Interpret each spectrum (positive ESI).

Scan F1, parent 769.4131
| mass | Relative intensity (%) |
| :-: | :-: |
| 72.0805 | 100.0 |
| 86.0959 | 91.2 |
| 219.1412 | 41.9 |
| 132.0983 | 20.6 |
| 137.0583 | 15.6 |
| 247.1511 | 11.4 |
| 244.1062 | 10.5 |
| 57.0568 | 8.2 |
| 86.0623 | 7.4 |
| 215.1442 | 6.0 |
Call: Fragments with one fitting formula: 86.0959 C5H12N+, 72.0805 C4H10N+. No formula scored well. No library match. Elutes at 18.0 min.

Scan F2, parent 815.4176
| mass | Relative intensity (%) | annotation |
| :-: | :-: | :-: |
| 132.1013 | 100.0 | C6H14NO2+ |
| 122.0924 | 71.1 | C3H12N3O2+ |
| 86.0943 | 44.9 | C5H12N+ |
| 105.0683 | 40.0 | C8H9+ |
| 130.0476 | 32.0 |  |
| 241.1194 | 22.7 |  |
| 314.1151 | 14.5 |  |
| 74.0481 | 13.9 |  |
| 198.1107 | 13.0 | C10H16NO3+ |
| 172.0997 | 10.9 |  |
Call: Tentative composition C40H59N6O12+. Another ion of the same compound would help confirm this. Estimated probability 0.68. Elutes at 18.0 min.

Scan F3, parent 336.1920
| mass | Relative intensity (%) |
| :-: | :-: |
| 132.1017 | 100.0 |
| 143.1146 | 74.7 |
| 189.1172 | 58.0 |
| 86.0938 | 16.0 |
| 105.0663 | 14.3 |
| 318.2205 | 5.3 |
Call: Composition C17H26N3O4+; not identified further. A better scan would help confirm this. Some main peaks are unassigned, so the spectrum may be mixed. Elutes at 18.0 min.

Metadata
Organism or sample type: Streptomyces sp.
Acquired on: 6530A Q-TOF LC/MS
Study design: Extracts of environmental Streptomyces and Nocardia actinobacterial isolates from Mexico were profiled by LC-MS/MS for natural products discovery. The design is a survey of isolates without treatment groups.
Strain: KL118A
Latitude and longitude as deposited: 18.06 N, 89.48 W
Data set: Mexican Actinobacterial Isolates
Accession: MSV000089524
